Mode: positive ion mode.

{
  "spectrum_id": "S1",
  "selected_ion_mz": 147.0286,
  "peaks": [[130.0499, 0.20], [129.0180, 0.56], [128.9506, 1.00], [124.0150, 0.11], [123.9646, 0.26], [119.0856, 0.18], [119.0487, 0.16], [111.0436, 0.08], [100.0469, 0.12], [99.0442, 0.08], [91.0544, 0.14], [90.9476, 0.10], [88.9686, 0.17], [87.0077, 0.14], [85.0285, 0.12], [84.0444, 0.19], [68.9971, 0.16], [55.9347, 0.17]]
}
Ion C5H7O5+, likely [M+H]+ of C5H6O5; structure open. RT = 3.0 min

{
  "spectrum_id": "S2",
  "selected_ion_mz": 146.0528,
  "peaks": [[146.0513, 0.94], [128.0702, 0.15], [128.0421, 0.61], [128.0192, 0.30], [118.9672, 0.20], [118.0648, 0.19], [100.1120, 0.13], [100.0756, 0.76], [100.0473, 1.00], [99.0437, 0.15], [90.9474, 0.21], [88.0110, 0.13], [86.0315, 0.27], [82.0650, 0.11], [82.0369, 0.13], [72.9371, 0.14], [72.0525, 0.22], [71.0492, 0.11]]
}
Tentative composition C6H9O4+. The selected precursor is its M+1 isotope peak. RT = 3.0 min

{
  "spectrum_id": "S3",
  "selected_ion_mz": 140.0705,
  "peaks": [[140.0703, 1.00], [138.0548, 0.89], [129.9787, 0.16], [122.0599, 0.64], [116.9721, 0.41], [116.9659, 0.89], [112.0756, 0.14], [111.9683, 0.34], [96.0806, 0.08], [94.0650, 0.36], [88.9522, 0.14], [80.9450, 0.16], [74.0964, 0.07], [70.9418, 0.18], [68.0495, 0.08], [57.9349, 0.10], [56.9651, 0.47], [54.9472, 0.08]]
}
Composition C7H10NO2+; not identified further. RT = 3.3 min

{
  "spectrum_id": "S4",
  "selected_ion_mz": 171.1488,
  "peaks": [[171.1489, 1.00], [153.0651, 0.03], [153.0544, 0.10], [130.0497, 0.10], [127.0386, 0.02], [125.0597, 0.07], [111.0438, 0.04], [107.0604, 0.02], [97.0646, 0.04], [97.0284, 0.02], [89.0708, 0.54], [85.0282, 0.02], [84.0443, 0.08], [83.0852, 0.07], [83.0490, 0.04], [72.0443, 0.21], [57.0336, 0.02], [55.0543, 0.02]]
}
Ion C9H19N2O+, likely [M+H]+ of C9H18N2O; structure open. (p = 0.89). RT = 3.3 min.
Assigned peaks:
171.1489 = precursor
97.0646 = C6H9O+ (C3H10N2 lost)
89.0708 = C3H9N2O+ (C6H10 lost)
84.0443 = C4H6NO+ (C5H13N lost)
83.0852 = C6H11+ (C3H8N2O lost)
83.0490 = C5H7O+ (C4H12N2 lost)
72.0443 = C3H6NO+ (C6H13N lost)
55.0543 = C4H7+

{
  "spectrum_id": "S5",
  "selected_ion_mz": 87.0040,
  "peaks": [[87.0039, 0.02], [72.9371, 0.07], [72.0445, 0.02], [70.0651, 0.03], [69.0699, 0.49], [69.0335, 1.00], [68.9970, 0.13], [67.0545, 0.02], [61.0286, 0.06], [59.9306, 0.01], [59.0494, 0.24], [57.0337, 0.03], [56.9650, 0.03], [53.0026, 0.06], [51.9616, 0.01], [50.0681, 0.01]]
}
Not annotated. RT = 3.0 min

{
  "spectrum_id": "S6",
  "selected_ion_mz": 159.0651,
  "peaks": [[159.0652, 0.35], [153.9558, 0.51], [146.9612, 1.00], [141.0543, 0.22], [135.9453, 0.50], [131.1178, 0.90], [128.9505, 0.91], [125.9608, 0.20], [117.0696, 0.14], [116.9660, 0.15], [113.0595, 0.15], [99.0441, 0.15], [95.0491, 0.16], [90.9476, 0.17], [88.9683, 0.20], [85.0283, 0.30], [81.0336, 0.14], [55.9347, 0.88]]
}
Tentative composition C7H11O4+. Much of the strong signal is not assigned to this ion. RT = 3.1 min

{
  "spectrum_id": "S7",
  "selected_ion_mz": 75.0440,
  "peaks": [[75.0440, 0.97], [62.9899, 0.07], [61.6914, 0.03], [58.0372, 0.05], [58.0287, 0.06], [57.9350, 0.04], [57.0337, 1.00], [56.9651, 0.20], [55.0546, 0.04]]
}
Ion C3H7O2+, likely [M+H]+ of C3H6O2; structure open. (p = 0.98). RT = 2.9 min.
Assigned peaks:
75.0440 = precursor
57.0337 = C3H5O+ (H2O lost)
Ranked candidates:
15% propionate, CCC(=O)O as [M+H]+
13% Reuterin, O=CCCO as [M+H]+
11% Hydroxyacetone, CC(=O)CO as [M+H]+
5% Glycerol, OCC(O)CO as [M+H-H2O]+
56% not listed

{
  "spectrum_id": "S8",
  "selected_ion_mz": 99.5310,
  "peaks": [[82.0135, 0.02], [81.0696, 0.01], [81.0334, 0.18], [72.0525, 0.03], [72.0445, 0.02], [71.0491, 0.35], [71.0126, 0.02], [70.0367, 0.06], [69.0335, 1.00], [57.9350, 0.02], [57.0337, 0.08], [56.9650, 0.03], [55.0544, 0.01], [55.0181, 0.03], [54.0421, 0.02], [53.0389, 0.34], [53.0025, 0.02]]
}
Unassigned. RT = 3.1 min

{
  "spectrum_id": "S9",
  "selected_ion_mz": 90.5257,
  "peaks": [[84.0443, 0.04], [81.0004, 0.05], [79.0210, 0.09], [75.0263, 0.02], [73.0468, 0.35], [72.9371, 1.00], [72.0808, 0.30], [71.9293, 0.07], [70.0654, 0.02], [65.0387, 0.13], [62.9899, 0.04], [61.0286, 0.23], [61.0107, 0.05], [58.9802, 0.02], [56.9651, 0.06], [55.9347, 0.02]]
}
No confident match or formula. RT = 3.3 min

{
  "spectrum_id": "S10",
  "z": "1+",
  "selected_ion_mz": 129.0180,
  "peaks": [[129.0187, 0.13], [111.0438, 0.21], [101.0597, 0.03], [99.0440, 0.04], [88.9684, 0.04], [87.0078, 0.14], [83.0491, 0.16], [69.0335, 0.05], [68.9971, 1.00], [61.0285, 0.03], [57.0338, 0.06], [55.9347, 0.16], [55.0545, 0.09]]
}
Tentative composition C5H5O4+. A better scan would help confirm this. (p = 0.77). RT = 2.9 min.
Assigned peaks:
129.0187 = precursor
87.0078 = C3H3O3+ (C2H2O lost)
68.9971 = C3HO2+ (C2H4O2 lost)
57.0338 = C3H5O+ (C2O3 lost)

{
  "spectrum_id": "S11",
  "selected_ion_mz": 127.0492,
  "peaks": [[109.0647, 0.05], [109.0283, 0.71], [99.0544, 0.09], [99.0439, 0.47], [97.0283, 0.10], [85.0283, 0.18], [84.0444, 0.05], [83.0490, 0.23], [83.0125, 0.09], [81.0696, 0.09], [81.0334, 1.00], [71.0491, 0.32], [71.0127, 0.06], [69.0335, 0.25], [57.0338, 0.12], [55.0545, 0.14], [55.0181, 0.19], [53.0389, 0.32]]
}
Small ions: 99.0439 C5H7O2+, 97.0283 C5H5O2+, 85.0283 C4H5O2+, 84.0444 C4H6NO+, 83.0490 C5H7O+, 83.0125 C4H3O2+, 81.0334 C5H5O+, 71.0491 C4H7O+, 71.0127 C3H3O2+, 69.0335 C4H5O+, 57.0338 C3H5O+, 55.0545 C4H7+, 55.0181 C3H3O+, 53.0389 C4H5+. RT = 3.1 min

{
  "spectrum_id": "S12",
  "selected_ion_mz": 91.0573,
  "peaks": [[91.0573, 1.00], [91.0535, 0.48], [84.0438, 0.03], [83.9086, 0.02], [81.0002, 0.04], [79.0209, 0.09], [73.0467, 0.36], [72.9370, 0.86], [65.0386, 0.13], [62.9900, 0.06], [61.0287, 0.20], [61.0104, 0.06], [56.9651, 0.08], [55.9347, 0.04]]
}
Neutral losses: H2O to 73.0467. RT = 3.2 min

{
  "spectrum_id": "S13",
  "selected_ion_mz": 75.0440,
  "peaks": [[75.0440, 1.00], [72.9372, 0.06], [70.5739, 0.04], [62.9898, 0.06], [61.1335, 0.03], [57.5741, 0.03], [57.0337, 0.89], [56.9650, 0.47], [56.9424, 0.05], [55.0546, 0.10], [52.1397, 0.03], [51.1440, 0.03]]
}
Ion C3H7O2+, likely [M+H]+ of C3H6O2; structure open. (p = 0.95). RT = 3.3 min.
Assigned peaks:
75.0440 = precursor
57.0337 = C3H5O+ (H2O lost)
Ranked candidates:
15% propionate, CCC(=O)O as [M+H]+
13% Reuterin, O=CCCO as [M+H]+
11% Hydroxyacetone, CC(=O)CO as [M+H]+
5% Glycerol, OCC(O)CO as [M+H-H2O]+
56% not listed

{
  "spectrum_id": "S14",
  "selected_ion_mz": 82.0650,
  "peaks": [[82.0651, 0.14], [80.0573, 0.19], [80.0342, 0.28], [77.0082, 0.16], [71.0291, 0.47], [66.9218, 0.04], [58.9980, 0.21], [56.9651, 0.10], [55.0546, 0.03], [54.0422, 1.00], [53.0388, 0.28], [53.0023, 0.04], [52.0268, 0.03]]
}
Tentative composition C5H8N+. Much of the strong signal is not assigned to this ion. RT = 3.1 min

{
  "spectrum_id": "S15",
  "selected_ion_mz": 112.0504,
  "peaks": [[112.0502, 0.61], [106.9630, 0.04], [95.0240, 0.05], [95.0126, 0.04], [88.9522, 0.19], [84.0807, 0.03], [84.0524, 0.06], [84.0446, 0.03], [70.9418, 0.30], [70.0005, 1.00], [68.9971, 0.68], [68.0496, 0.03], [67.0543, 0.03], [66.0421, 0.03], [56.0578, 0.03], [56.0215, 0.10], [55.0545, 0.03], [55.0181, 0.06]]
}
Tentative composition C4H6N3O+. Much of the strong signal is not assigned to this ion. RT = 2.9 min

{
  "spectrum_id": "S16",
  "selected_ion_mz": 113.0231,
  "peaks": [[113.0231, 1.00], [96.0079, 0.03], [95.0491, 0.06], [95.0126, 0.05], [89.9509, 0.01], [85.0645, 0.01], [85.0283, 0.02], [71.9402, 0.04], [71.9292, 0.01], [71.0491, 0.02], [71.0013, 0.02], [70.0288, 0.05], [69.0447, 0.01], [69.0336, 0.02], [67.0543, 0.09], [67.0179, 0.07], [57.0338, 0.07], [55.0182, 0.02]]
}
Ion C5H5O3+, likely [M+H]+ of C5H4O3; structure open. RT = 2.9 min

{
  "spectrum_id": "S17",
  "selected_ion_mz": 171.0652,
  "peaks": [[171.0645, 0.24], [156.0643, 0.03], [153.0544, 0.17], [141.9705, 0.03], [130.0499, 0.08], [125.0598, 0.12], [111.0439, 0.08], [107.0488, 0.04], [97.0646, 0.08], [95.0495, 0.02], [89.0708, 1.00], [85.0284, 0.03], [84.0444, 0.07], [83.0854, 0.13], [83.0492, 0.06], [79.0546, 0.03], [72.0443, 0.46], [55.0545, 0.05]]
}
Ion C8H11O4+, likely [M+H]+ of C8H10O4; structure open. RT = 3.3 min

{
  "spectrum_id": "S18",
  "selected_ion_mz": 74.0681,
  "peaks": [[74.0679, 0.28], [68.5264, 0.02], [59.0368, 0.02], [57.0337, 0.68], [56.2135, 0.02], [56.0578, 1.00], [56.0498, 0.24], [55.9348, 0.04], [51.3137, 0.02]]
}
Composition C4H9O+; not identified further. The selected precursor is its M+1 isotope peak. RT = 2.9 min

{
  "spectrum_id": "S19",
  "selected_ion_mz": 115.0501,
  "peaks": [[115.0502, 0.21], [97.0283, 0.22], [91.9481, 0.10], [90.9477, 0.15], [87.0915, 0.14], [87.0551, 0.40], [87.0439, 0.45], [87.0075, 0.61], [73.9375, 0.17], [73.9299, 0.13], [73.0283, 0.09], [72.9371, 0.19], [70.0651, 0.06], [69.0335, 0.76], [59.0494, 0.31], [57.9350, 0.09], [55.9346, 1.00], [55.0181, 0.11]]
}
Ion C4H7N2O2+, likely [M+H]+ of C4H6N2O2; structure open. RT = 3.3 min

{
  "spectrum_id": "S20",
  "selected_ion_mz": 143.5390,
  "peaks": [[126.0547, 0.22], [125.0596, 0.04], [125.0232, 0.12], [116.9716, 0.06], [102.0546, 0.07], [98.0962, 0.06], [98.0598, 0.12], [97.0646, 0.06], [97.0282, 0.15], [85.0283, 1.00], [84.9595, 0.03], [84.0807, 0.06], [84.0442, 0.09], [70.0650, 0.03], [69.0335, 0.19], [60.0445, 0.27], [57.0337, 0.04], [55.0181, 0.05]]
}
Unassigned. RT = 3.2 min

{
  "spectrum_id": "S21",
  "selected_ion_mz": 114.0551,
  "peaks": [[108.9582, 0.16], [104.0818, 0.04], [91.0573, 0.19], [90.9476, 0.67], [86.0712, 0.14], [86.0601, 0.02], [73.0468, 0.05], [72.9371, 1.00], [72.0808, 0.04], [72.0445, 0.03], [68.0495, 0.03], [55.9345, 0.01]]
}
Composition C5H8NO2+; not identified further. A better scan would help confirm this. Much of the strong signal is not assigned to this ion. RT = 3.0 min

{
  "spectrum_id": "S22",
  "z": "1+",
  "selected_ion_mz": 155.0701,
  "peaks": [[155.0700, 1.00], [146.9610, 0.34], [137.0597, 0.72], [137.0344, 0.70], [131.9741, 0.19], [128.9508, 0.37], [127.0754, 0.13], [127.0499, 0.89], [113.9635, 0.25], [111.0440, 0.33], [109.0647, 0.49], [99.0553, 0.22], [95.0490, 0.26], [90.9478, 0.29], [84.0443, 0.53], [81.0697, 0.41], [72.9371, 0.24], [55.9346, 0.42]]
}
Tentative composition C8H11O3+. Much of the strong signal is not assigned to this ion. RT = 3.2 min

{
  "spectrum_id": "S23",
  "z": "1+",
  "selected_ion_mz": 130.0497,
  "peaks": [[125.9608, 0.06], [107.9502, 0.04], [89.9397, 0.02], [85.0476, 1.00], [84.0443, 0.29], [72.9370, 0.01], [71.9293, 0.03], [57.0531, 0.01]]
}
Composition C5H8NO3+; not identified further. Much of the strong signal is not assigned to this ion. RT = 3.3 min

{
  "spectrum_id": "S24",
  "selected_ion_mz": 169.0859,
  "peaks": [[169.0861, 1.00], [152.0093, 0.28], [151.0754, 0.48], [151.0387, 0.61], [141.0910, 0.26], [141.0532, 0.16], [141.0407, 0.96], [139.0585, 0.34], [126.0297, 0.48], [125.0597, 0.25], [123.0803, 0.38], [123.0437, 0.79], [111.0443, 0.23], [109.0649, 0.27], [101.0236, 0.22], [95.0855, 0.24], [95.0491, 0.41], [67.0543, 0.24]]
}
Composition C9H13O3+; not identified further. This ion alone may not settle the call. (p = 0.95). RT = 3.0 min.
Assigned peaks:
169.0861 = precursor
151.0754 = C9H11O2+ (H2O lost)
141.0910 = C8H13O2+ (CO lost)
125.0597 = C7H9O2+ (C2H4O lost)
123.0803 = C8H11O+ (CH2O2 lost)
123.0437 = C7H7O2+ (C2H6O lost)
111.0443 = C6H7O2+ (C3H6O lost)
109.0649 = C7H9O+ (C2H4O2 lost)
101.0236 = C4H5O3+ (C5H8 lost)
95.0855 = C7H11+ (C2H2O3 lost)
95.0491 = C6H7O+ (C3H6O2 lost)
67.0543 = C5H7+

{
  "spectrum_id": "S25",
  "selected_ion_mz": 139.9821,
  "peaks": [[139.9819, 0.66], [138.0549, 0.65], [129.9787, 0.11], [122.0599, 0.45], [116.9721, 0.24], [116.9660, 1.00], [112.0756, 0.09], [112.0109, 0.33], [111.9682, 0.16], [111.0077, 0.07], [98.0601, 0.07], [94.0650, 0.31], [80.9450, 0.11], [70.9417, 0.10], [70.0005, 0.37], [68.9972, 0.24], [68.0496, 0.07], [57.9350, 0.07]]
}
Reads as inorganic or metal-containing ion. A better scan would help confirm this. (p = 0.78). RT = 3.0 min

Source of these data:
Sample origin: Homo sapiens
Preparation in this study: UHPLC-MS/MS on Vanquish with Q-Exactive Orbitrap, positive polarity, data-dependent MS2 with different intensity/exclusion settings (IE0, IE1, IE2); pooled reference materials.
Sample metadata: material: breast milk; method: LC-MS/MS positive, data-dependent MS2 setting IE2
Project: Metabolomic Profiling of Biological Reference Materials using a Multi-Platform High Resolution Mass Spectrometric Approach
